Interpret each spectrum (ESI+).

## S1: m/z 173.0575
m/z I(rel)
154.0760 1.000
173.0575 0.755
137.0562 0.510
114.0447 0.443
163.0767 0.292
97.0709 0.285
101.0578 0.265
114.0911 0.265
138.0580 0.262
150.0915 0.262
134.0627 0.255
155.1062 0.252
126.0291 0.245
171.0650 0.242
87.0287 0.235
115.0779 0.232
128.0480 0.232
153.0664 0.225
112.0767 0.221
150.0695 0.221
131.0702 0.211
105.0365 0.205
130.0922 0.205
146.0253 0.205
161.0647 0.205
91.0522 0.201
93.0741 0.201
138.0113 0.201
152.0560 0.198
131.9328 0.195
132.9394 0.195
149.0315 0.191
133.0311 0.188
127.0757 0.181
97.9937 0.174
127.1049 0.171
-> Ion formula probably C6H14KO3+. Another ion of the same compound would help confirm this. Much of the strong signal is not assigned to this ion. Retention 49 s.

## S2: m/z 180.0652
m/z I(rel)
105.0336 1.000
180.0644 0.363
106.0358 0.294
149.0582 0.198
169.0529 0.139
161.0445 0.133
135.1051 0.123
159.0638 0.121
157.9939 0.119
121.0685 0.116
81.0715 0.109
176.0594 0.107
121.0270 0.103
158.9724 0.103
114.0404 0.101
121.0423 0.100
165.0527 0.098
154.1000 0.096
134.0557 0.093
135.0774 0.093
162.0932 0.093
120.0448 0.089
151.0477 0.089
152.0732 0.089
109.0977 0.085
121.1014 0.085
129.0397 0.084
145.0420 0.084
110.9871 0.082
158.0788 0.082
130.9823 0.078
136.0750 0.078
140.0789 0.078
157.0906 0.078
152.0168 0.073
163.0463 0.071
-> Ion formula probably C9H10NO3+. Retention 49 s.

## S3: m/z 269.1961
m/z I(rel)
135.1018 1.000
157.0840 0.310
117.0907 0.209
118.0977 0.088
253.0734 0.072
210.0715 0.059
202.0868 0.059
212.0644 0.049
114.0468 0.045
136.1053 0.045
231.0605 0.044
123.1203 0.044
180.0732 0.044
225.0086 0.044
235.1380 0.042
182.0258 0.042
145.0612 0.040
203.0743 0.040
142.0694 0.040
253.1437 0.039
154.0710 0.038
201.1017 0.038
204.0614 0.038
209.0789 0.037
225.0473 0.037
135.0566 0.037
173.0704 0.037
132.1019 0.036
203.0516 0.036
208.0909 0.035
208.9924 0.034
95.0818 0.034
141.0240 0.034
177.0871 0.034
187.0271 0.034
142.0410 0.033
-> The ion at 135.1018 would be the monomer if this is a proton-bound dimer. Low-mass fragments fit 135.1018 C6H15O3+, 118.0977 C4H12N3O+. Retention 51 s.

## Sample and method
Listed for the study as a whole: Homo sapiens, environmental samples
Instrument: maXis
Preparation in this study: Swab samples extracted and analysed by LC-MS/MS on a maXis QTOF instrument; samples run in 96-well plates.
Material: house floor surface
Project: Amazon skin and environmental samples
Accession: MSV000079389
